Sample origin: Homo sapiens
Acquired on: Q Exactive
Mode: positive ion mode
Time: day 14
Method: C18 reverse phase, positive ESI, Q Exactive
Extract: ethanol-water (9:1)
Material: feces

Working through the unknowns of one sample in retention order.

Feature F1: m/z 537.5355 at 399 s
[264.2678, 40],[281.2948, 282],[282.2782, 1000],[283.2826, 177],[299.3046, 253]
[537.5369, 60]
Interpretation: Fragment formulas: 299.3046 C18H39N2O+, 282.2782 C18H36NO+, 281.2948 C18H37N2+. [M+H]+ of C34H68N2O2; a weak lead is N-[2-(hexadecanoylamino)ethyl]hexadecanamide, CCCCCCCCCCCCCCCC(=O)NCCNC(=O)CCCCCCCCCCCCCCC or something close to it. Likely class: Fatty Acyls. Estimated probability 0.68.
Chance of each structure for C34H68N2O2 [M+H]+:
68% N-[2-(hexadecanoylamino)ethyl]hexadecanamide, CCCCCCCCCCCCCCCC(=O)NCCNC(=O)CCCCCCCCCCCCCCC
32% other

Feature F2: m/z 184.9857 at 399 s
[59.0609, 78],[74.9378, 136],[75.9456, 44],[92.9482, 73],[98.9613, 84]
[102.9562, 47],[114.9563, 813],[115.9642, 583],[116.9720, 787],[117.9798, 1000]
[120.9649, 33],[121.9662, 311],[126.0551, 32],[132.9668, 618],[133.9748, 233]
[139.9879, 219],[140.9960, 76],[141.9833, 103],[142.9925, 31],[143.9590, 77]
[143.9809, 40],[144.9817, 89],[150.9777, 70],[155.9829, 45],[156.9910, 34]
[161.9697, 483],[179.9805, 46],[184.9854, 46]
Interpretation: Likely inorganic or metal-containing ion. Estimated probability 0.80.

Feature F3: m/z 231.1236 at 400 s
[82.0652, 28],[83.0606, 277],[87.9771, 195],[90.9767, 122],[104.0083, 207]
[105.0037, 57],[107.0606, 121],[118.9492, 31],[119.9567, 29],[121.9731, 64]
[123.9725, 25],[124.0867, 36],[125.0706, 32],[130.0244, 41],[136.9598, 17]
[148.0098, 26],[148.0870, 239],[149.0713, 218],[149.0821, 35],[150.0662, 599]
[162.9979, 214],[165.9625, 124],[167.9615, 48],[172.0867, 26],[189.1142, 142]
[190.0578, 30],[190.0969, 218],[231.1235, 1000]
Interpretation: Tentative composition C12H15N4O+. A better scan would help confirm this. Estimated probability 0.89.

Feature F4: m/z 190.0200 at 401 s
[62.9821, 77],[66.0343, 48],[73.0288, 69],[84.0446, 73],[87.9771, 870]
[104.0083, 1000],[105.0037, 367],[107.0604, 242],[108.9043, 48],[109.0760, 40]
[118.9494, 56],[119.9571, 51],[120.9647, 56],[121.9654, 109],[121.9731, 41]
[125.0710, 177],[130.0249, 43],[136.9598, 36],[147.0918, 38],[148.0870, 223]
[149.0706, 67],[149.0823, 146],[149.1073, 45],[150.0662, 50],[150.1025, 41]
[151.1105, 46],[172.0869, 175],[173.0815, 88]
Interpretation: Unassigned.

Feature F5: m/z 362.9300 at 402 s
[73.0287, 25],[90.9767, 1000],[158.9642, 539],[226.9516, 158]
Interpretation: Likely salt cluster ion: C2H9O10SNa6+. Estimated probability 0.97.

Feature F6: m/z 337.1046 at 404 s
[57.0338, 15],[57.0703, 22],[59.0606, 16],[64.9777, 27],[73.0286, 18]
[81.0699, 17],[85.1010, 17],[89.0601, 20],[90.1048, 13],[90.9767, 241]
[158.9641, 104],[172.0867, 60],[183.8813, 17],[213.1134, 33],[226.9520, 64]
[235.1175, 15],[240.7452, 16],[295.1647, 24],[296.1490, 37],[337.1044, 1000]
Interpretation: Ion formula C18H18NaO5+; adduct and structure open. This ion alone may not settle the call.

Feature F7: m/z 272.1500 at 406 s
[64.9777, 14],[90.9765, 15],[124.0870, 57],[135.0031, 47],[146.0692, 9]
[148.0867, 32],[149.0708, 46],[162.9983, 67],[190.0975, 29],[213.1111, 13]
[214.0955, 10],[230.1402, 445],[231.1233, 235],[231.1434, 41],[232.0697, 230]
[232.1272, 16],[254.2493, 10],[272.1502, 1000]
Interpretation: Tentative composition C14H18N5O+. This ion alone may not settle the call. Estimated probability 0.81.

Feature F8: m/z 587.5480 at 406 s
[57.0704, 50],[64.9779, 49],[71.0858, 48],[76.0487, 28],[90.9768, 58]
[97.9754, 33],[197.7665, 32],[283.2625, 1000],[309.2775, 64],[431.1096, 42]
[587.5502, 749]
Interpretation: Tentative composition C36H72N2NaO2+. This ion alone may not settle the call. Estimated probability 0.65.
